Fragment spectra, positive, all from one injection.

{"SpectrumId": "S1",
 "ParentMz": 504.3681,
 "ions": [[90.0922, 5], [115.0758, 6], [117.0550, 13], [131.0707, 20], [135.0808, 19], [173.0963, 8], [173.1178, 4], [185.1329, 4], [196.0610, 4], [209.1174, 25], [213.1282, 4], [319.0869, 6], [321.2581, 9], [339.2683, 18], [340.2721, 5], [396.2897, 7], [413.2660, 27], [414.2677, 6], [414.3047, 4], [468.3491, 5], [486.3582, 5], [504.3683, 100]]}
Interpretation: Best ion formula, uncertain: C30H50NO5+. Retention time: 10.1 min.
Assigned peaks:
90.0922 C4H12NO+
115.0758 C6H11O2+
117.0550 C5H9O3+
131.0707 C6H11O3+
135.0808 C9H11O+
173.0963 C12H13O+
173.1178 C9H17O3+
185.1329 C14H17+
196.0610 C9H10NO4+
209.1174 C12H17O3+
213.1282 C15H17O+
339.2683 C24H35O+ loss of C6H15NO4
396.2897 C23H40O5+•
468.3491 C30H46NO3+ loss of 2 H2O
486.3582 C30H48NO4+ loss of H2O
504.3683 C30H50NO5+ (precursor)

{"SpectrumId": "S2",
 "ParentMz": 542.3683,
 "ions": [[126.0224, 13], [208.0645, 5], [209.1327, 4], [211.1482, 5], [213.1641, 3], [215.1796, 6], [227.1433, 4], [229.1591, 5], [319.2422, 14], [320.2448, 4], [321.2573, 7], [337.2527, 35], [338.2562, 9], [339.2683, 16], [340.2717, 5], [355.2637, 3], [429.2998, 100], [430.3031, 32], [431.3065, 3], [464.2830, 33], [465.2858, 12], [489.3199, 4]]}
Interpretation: C29H52NO8+; most likely C29H48O8 as [M+NH4]+. No structure assigned. Some main peaks are unassigned, so the spectrum may be mixed. Retention time: 10.1 min.

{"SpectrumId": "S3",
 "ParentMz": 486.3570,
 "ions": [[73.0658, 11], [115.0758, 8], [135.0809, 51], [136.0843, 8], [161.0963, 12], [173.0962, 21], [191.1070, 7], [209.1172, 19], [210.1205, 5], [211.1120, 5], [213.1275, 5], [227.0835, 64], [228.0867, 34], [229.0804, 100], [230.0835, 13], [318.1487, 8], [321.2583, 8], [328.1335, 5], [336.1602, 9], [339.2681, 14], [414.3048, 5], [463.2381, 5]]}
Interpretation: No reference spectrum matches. Formula: undetermined. By mass alone: 135.0809 C9H11O+, 115.0758 C6H11O2+, 73.0658 C4H9O+. Retention time: 10.2 min.

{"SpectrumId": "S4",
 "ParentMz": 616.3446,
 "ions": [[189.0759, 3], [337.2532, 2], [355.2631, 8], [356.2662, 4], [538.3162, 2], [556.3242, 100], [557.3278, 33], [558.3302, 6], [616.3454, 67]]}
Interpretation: Best ion formula, uncertain: C32H51NNaO9+. Retention time: 10.2 min.
Assigned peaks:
556.3242 C30H47NNaO7+ loss of C2H4O2
616.3454 C32H51NNaO9+ (precursor)

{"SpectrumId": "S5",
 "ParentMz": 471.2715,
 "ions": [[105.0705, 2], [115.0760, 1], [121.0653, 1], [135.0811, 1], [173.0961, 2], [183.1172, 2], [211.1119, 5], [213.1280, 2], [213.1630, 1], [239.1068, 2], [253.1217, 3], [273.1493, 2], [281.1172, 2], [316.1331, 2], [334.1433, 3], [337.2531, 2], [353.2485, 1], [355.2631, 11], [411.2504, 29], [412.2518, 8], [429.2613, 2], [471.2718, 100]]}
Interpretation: C26H40NaO6+; most likely C26H40O6 as [M+Na]+. No structure assigned. Retention time: 10.2 min.
Assigned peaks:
105.0705 C8H9+
121.0653 C8H9O+
135.0811 C9H11O+
173.0961 C12H13O+
183.1172 C14H15+
211.1119 C15H15O+
213.1280 C15H17O+
239.1068 C16H15O2+
253.1217 C15H18NaO2+
273.1493 C17H21O3+ loss of C9H19NaO3
337.2531 C24H33O+ loss of C2H7NaO5
353.2485 C24H33O2+ loss of C2H7NaO4
411.2504 C24H36NaO4+ loss of C2H4O2
429.2613 C24H38NaO5+ loss of C2H2O
471.2718 C26H40NaO6+ (precursor)

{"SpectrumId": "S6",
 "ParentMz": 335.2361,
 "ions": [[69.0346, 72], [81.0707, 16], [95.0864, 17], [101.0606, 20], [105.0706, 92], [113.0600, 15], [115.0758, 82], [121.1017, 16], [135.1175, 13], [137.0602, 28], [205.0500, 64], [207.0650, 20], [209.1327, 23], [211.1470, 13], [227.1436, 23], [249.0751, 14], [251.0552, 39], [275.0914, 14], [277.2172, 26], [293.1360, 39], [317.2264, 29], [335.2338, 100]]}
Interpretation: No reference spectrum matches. Formula: undetermined. Neutral losses: H2O to 317.2264. By mass alone: 135.1175 C10H15+, 121.1017 C9H13+, 115.0758 C6H11O2+, 113.0600 C6H9O2+, 105.0706 C8H9+, 101.0606 C5H9O2+, 95.0864 C7H11+, 81.0707 C6H9+. Retention time: 10.2 min.

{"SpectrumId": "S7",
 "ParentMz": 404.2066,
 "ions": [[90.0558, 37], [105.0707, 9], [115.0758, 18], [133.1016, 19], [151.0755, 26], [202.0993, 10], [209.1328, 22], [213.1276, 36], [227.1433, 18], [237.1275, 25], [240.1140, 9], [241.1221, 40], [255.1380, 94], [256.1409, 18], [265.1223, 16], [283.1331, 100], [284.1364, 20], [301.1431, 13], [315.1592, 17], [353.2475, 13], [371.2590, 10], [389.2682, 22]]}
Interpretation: C22H30NO6+; most likely C22H29NO6 as [M+H]+. No structure assigned. Retention time: 10.1 min.
Assigned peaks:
90.0558 C3H8NO2+
105.0707 C8H9+
115.0758 C6H11O2+
133.1016 C10H13+
151.0755 C9H11O2+
209.1328 C16H17+ loss of C6H13NO6
213.1276 C15H17O+ loss of C7H13NO5
227.1433 C16H19O+ loss of C6H11NO5
237.1275 C17H17O+ loss of C5H13NO5
241.1221 C16H17O2+ loss of C6H13NO4
255.1380 C17H19O2+ loss of C5H11NO4
283.1331 C18H19O3+ loss of C4H11NO3
301.1431 C18H21O4+ loss of C4H9NO2
315.1592 C19H23O4+ loss of C3H7NO2

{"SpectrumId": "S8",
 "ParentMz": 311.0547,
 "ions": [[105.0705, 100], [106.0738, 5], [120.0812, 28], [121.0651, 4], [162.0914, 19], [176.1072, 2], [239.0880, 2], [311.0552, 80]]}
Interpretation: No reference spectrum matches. Formula: undetermined. By mass alone: 120.0812 C8H10N+, 105.0705 C8H9+. Possible markers: 120.0812 (phenylalanine immonium). Retention time: 10.2 min.

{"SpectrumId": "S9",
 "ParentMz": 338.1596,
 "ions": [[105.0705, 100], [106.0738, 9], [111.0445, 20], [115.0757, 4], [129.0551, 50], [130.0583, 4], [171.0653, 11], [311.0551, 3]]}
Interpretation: C17H24NO6+; most likely C17H20O6 as [M+NH4]+. No structure assigned. Retention time: 10.1 min.
Assigned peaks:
105.0705 C8H9+
111.0445 C6H7O2+
115.0757 C6H11O2+
129.0551 C6H9O3+
171.0653 C8H11O4+ loss of C9H13NO2

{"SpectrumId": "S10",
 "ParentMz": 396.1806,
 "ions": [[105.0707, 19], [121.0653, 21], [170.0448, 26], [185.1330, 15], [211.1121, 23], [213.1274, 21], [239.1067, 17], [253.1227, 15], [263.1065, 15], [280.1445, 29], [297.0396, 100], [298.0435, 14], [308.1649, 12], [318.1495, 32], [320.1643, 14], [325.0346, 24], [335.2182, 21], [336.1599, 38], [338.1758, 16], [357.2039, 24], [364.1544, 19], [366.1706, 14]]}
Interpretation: The ion is C23H26NO5+. Retention time: 10.2 min.
Assigned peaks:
105.0707 C8H9+
121.0653 C8H9O+
170.0448 C7H8NO4+
185.1330 C14H17+
211.1121 C15H15O+ loss of C8H11NO4
213.1274 C15H17O+ loss of C8H9NO4
239.1067 C16H15O2+ loss of C7H11NO3
253.1227 C17H17O2+ loss of C6H9NO3
263.1065 C18H15O2+ loss of C5H11NO3
308.1649 C20H22NO2+ loss of C3H4O3
318.1495 C21H20NO2+ loss of C2H6O3
320.1643 C21H22NO2+ loss of C2H4O3
336.1599 C21H22NO3+ loss of C2H4O2
338.1758 C21H24NO3+ loss of C2H2O2
364.1544 C22H22NO4+ loss of CH4O
366.1706 C22H24NO4+ loss of CH2O

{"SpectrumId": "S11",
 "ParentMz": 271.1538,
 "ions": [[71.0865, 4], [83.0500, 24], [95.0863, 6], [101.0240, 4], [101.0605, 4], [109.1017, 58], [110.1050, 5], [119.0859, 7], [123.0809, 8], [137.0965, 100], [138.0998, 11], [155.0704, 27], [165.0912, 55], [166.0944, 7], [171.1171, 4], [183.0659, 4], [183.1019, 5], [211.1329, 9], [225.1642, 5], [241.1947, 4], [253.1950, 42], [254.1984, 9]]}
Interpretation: C14H23O5+; most likely C14H22O5 as [M+H]+. No structure assigned. Retention time: 10.2 min.
Assigned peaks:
71.0865 C5H11+
83.0500 C5H7O+ loss of C9H16O4
95.0863 C7H11+ loss of C7H12O5
101.0605 C5H9O2+ loss of C9H14O3
109.1017 C8H13+ loss of C6H10O5
119.0859 C9H11+ loss of C5H12O5
123.0809 C8H11O+ loss of C6H12O4
137.0965 C9H13O+ loss of C5H10O4
155.0704 C8H11O3+ loss of C6H12O2
165.0912 C10H13O2+ loss of C4H10O3
171.1171 C13H15+ loss of CH8O5
183.1019 C10H15O3+ loss of C4H8O2
211.1329 C12H19O3+ loss of C2H4O2

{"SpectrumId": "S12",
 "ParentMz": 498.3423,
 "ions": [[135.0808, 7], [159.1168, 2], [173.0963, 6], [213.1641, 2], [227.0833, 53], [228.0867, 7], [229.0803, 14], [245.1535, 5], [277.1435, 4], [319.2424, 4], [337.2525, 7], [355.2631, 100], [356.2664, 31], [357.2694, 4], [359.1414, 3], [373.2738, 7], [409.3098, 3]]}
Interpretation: Best ion formula, uncertain: C27H48NO7+. This spectrum alone may not be enough to confirm it. Retention time: 10.1 min.
Assigned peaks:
135.0808 C9H11O+
173.0963 C12H13O+
245.1535 C16H21O2+
337.2525 C24H33O+ loss of C3H15NO6
355.2631 C24H35O2+ loss of C3H13NO5
373.2738 C24H37O3+ loss of C3H11NO4
Ranked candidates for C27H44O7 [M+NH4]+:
Ecdysterone, CC(C)(O)CCC(O)C(C)(O)C1CCC2(O)C3=CC(=O)C4CC(O)C(O)CC4(C)C3CCC12C, p=0.15
something else, p=0.85

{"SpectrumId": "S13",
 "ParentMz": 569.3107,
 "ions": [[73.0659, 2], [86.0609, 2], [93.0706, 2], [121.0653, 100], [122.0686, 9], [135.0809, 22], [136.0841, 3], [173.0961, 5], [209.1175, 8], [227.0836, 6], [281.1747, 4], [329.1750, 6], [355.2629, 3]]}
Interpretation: Best ion formula, uncertain: C33H45O8+. Retention time: 10.2 min.
Assigned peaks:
121.0653 C8H9O+
135.0809 C9H11O+
173.0961 C12H13O+
209.1175 C12H17O3+
281.1747 C16H25O4+
329.1750 C20H25O4+

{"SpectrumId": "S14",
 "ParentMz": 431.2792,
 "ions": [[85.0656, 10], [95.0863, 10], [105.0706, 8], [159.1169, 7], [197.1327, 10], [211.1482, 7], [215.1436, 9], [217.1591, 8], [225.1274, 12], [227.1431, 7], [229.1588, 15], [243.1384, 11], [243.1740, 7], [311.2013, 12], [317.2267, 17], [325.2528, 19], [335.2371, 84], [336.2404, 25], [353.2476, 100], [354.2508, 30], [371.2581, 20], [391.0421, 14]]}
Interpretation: Best ion formula, uncertain: C26H39O5+. Retention time: 10.1 min.
Assigned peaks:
85.0656 C5H9O+
95.0863 C7H11+
105.0706 C8H9+
159.1169 C12H15+
197.1327 C15H17+
211.1482 C16H19+
215.1436 C15H19O+
217.1591 C15H21O+
225.1274 C16H17O+
227.1431 C16H19O+
229.1588 C16H21O+
243.1384 C16H19O2+ loss of C10H20O3
243.1740 C17H23O+ loss of C9H16O4
311.2013 C21H27O2+ loss of C5H12O3
317.2267 C24H29+ loss of C2H10O5
325.2528 C23H33O+ loss of C3H6O4
335.2371 C24H31O+ loss of C2H8O4
353.2476 C24H33O2+ loss of C2H6O3
371.2581 C24H35O3+ loss of C2H4O2

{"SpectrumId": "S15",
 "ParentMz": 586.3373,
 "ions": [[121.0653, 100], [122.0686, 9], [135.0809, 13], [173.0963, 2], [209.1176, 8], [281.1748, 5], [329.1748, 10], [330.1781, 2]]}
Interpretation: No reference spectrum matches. Formula: undetermined. By mass alone: 135.0809 C9H11O+, 121.0653 C8H9O+. Retention time: 10.2 min.

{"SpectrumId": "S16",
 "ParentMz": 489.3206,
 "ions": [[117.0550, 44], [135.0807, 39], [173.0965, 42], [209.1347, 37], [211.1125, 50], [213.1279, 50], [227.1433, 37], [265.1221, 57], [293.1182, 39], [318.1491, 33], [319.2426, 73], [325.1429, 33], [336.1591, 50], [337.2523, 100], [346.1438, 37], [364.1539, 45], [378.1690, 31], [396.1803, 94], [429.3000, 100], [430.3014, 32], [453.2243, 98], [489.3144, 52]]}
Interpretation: Best ion formula, uncertain: C29H45O6+. Retention time: 10.1 min.
Assigned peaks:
117.0550 C5H9O3+
135.0807 C9H11O+
173.0965 C12H13O+
211.1125 C15H15O+
213.1279 C15H17O+
227.1433 C16H19O+
265.1221 C18H17O2+
336.1591 C18H24O6+•
337.2523 C24H33O+ loss of C5H12O5
429.3000 C27H41O4+ loss of C2H4O2

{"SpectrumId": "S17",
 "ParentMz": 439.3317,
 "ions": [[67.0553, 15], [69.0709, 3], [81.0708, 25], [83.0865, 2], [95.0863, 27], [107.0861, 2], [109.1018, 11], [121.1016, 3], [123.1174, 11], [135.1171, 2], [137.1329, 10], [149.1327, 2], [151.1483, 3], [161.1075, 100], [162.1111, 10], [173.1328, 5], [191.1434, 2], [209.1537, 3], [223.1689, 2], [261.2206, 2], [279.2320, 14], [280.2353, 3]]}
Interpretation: Best ion formula, uncertain: C28H43N2O2+. Retention time: 10.1 min.
Assigned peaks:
67.0553 C5H7+
81.0708 C6H9+
95.0863 C7H11+
109.1018 C8H13+
123.1174 C9H15+
137.1329 C10H17+
161.1075 C10H13N2+
173.1328 C13H17+
279.2320 C18H31O2+ loss of C10H12N2

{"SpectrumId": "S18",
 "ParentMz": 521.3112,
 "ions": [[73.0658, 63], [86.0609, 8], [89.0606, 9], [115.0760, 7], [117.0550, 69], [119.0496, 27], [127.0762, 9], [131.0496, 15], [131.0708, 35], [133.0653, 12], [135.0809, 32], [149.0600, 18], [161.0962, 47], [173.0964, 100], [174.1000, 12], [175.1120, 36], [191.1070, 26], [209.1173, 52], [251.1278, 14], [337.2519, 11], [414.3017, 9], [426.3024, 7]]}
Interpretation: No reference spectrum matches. Ranked ion formulas (unconfirmed): C29H45O8+ (91% of fragment height). If C29H45O8+: peaks explained: 337.2519 C24H33O+, 251.1278 C14H19O4+, 209.1173 C12H17O3+, 191.1070 C12H15O2+, 175.1120 C12H15O+, 173.0964 C12H13O+, 161.0962 C11H13O+, 149.0600 C9H9O2+, 135.0809 C9H11O+, 133.0653 C9H9O+, 131.0708 C6H11O3+, 131.0496 C9H7O+, 127.0762 C7H11O2+, 119.0496 C8H7O+, 117.0550 C5H9O3+, 115.0760 C6H11O2+, 73.0658 C4H9O+. Retention time: 10.1 min.

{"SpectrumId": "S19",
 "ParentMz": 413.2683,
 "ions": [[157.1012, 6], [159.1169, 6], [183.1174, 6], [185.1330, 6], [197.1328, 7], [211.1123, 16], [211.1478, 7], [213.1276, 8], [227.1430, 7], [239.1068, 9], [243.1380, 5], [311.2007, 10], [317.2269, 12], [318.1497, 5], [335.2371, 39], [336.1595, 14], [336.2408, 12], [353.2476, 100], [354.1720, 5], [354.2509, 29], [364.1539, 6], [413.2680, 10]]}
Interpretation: Tentatively CC(=O)OC1CCC2(C)C(CCC3C2CC(=O)C2(C)C3CC3CC(C)=CC(=O)C32)C1 or a related isomer (C26H36O4, [M+H]+). Retention time: 10.2 min.
Assigned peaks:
157.1012 C12H13+
159.1169 C12H15+
183.1174 C14H15+
185.1330 C14H17+
197.1328 C15H17+
211.1123 C15H15O+
211.1478 C16H19+
213.1276 C15H17O+
227.1430 C16H19O+ loss of C10H18O3
239.1068 C16H15O2+ loss of C10H22O2
243.1380 C16H19O2+ loss of C10H18O2
311.2007 C21H27O2+ loss of C5H10O2
317.2269 C24H29+ loss of C2H8O4
335.2371 C24H31O+ loss of C2H6O3
353.2476 C24H33O2+ loss of C2H4O2
413.2680 C26H37O4+ (precursor)
Ranked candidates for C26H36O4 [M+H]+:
CC(=O)OC1CCC2(C)C(CCC3C2CC(=O)C2(C)C3CC3CC(C)=CC(=O)C32)C1, p=0.27
something else, p=0.73

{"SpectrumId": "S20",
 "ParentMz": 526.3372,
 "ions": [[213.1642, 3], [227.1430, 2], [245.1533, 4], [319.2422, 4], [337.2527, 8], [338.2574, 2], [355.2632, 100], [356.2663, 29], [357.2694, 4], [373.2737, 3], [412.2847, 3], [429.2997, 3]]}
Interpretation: The ion is C28H48NO8+. Some main peaks are unassigned, so the spectrum may be mixed. Retention time: 10.2 min.

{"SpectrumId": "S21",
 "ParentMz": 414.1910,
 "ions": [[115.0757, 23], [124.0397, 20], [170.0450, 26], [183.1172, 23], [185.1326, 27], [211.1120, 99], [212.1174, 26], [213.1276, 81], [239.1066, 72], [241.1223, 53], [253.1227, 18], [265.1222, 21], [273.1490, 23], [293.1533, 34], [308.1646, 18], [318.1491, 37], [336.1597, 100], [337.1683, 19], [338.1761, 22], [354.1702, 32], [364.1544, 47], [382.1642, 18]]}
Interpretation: C23H28NO6+; most likely C23H27NO6 as [M+H]+. No structure assigned. Retention time: 10.1 min.
Assigned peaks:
115.0757 C6H11O2+
124.0397 C6H6NO2+
170.0450 C7H8NO4+
183.1172 C14H15+
185.1326 C14H17+
211.1120 C15H15O+
213.1276 C15H17O+
239.1066 C16H15O2+ loss of C7H13NO4
241.1223 C16H17O2+ loss of C7H11NO4
253.1227 C17H17O2+ loss of C6H11NO4
265.1222 C18H17O2+ loss of C5H11NO4
273.1490 C17H21O3+ loss of C6H7NO3
293.1533 C20H21O2+ loss of C3H7NO4
308.1646 C20H22NO2+ loss of C3H6O4
318.1491 C21H20NO2+ loss of C2H8O4
336.1597 C21H22NO3+ loss of C2H6O3
337.1683 C21H23NO3+•
338.1761 C21H24NO3+ loss of C2H4O3
354.1702 C21H24NO4+ loss of C2H4O2
364.1544 C22H22NO4+ loss of CH6O2
382.1642 C22H24NO5+ loss of CH4O

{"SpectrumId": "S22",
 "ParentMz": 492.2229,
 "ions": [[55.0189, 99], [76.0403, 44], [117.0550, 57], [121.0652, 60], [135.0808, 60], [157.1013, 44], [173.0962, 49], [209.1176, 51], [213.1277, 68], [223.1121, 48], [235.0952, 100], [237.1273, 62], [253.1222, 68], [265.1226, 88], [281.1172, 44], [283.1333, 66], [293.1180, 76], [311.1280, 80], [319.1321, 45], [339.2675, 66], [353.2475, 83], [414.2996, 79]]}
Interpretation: Best ion formula, uncertain: C25H34NO9+. Another ion of the same compound would help confirm this. Retention time: 10.1 min.
Assigned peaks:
55.0189 C3H3O+
76.0403 C2H6NO2+
117.0550 C5H9O3+
121.0652 C8H9O+
135.0808 C9H11O+
157.1013 C12H13+
173.0962 C12H13O+
209.1176 C12H17O3+
213.1277 C15H17O+
223.1121 C16H15O+
237.1273 C17H17O+
253.1222 C17H17O2+
265.1226 C18H17O2+
281.1172 C18H17O3+
283.1333 C18H19O3+
311.1280 C19H19O4+ loss of C6H15NO5

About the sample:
Organism: Fusarium fujikuroi
Mass spectrometer: Q Exactive
This injection: medium: low-nitrogen ICI medium (6 mM NH4NO3); treatment: conditioned medium of R. solanacearum GMI1000 (ralsolamycin producer); material: culture extract
Dataset: Fusarium
Tags: Co-Culture 10% ICI 100% ICI
